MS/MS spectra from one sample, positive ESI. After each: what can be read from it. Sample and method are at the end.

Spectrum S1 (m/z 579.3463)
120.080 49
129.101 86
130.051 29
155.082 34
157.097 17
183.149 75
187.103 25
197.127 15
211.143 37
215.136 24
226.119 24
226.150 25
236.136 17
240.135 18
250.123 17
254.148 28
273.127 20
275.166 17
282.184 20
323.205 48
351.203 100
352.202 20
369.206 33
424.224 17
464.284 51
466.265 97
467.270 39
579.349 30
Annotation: Ion C28H47N6O7+, likely [M+H]+ of C28H46N6O7; structure open. A better scan would help confirm this. Confidence 0.71. RT = 3.6 min

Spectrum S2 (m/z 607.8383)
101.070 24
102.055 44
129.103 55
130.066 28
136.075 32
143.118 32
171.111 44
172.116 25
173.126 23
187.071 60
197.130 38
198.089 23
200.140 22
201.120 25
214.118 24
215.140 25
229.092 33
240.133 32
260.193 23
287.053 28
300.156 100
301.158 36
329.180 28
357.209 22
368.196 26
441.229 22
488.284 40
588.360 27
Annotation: Fragments with one fitting formula: 143.118 C7H15N2O+, 136.075 C8H10NO+, 102.055 C4H8NO2+, 101.070 C4H9N2O+. Commonly read as 136.075 (tyrosine immonium), though other structures fit. RT = 3.9 min

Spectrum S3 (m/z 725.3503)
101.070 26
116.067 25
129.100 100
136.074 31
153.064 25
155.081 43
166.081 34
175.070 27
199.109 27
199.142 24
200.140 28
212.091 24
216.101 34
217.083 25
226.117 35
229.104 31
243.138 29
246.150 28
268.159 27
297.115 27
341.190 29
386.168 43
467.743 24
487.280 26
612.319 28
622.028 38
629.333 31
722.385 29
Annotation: Fragments with one fitting formula: 155.081 C7H11N2O2+, 101.070 C4H9N2O+. RT = 3.9 min

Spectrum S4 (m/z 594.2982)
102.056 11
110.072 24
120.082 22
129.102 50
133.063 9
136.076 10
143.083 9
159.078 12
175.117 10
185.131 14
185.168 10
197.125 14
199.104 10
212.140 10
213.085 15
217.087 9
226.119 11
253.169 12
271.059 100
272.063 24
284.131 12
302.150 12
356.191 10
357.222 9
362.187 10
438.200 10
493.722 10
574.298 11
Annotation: Fragments with one fitting formula: 136.076 C8H10NO+. RT = 3.9 min

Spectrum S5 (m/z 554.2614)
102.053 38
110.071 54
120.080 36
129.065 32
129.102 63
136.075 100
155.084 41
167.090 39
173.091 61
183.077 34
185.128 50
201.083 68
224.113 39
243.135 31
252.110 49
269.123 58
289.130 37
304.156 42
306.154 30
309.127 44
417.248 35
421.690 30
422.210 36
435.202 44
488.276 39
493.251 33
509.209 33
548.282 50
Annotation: Fragments with one fitting formula: 129.065 C5H9N2O2+, 120.080 C8H10N+, 110.071 C5H8N3+. Commonly read as 120.080 (phenylalanine immonium), 110.071 (histidine immonium), though other structures fit. RT = 3.9 min

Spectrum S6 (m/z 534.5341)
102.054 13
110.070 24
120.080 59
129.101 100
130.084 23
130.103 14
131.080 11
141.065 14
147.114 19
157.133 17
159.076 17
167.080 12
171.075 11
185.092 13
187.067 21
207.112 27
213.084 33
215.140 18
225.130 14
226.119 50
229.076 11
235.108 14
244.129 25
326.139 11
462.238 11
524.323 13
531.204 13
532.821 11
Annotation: Fragments with one fitting formula: 159.076 C6H11N2O3+, 157.133 C8H17N2O+, 120.080 C8H10N+, 110.070 C5H8N3+, 102.054 C4H8NO2+. Commonly read as 120.080 (phenylalanine immonium), 110.070 (histidine immonium), though other structures fit. RT = 3.7 min

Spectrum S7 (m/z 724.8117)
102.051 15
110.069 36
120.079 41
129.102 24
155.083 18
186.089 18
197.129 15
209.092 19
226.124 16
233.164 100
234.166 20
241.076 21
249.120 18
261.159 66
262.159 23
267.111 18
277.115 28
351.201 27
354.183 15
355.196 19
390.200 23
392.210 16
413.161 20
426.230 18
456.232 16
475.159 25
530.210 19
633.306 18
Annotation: Unassigned. RT = 4.2 min

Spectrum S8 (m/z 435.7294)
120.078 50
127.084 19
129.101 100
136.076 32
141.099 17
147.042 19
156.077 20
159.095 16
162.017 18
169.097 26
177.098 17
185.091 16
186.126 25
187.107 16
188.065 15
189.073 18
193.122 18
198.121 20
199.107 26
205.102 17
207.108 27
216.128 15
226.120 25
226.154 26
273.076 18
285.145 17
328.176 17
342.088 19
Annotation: Fragments with one fitting formula: 136.076 C8H10NO+. Commonly read as 136.076 (tyrosine immonium), though other structures fit. RT = 3.7 min

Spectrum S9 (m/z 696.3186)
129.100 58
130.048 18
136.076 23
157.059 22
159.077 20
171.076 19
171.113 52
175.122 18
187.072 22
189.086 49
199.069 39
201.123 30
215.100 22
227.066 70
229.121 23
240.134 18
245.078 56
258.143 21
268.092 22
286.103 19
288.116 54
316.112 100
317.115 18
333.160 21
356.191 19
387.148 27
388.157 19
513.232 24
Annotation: Fragments with one fitting formula: 171.076 C7H11N2O3+, 157.059 C6H9N2O3+. RT = 3.5 min

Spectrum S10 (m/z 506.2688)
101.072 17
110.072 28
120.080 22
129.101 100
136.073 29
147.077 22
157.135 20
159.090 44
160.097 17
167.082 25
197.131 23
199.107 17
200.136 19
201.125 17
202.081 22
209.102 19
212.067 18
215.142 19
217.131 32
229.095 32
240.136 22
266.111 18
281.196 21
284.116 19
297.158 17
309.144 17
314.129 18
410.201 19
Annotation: Fragments with one fitting formula: 160.097 C7H14NO3+, 159.090 C10H11N2+, 120.080 C8H10N+. Commonly read as 159.090 (tryptophan immonium), 120.080 (phenylalanine immonium), though other structures fit. RT = 3.8 min

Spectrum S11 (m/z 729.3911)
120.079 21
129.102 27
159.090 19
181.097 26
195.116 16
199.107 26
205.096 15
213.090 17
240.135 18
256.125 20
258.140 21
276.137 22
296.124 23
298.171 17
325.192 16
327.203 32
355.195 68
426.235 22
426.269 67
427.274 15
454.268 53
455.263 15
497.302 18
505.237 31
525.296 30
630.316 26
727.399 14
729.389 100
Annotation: Fragments with one fitting formula: 159.090 C10H11N2+. Commonly read as 159.090 (tryptophan immonium), though other structures fit. RT = 4.2 min

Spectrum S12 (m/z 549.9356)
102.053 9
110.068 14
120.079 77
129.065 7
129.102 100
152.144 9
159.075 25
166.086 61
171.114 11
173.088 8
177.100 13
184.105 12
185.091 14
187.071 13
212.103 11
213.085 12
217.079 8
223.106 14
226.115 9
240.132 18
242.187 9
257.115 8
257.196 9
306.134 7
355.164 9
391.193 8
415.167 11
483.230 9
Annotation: Formula candidates: C11H15BrN5O12P2+ (65% of fragment height). Fragments with one fitting formula: 159.075 C6H11N2O3+, 129.065 C5H9N2O2+, 120.079 C8H10N+. Commonly read as 120.079 (phenylalanine immonium), though other structures fit. RT = 3.7 min

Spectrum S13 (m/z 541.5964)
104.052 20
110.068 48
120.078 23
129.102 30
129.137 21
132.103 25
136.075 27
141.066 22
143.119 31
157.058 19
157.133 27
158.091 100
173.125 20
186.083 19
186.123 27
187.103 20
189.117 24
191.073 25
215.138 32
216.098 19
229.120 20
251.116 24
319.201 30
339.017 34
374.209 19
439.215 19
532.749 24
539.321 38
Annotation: Fragments with one fitting formula: 158.091 C6H12N3O2+, 157.133 C8H17N2O+, 129.137 C7H17N2+. RT = 3.4 min

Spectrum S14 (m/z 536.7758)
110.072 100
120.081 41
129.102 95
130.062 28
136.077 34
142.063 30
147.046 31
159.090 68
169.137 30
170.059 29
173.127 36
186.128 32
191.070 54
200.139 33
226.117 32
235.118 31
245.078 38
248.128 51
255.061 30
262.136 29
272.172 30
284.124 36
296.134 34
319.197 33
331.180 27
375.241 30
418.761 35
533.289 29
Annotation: Fragments with one fitting formula: 159.090 C10H11N2+, 120.081 C8H10N+. Commonly read as 159.090 (tryptophan immonium), 120.081 (phenylalanine immonium), though other structures fit. RT = 3.4 min

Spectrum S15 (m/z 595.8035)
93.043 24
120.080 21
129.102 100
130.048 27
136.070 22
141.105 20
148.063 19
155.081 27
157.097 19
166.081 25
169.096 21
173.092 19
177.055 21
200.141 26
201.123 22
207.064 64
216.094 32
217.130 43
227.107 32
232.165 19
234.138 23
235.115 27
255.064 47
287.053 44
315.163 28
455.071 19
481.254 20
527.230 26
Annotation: Fragments with one fitting formula: 155.081 C7H11N2O2+, 120.080 C8H10N+. Commonly read as 120.080 (phenylalanine immonium), though other structures fit. RT = 4.1 min

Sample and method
Organism: Mus musculus
MS platform: maXis
Preparation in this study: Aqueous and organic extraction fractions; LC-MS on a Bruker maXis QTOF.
Extract: aqueous
Title: Mouse dataset
Keywords: Mouse
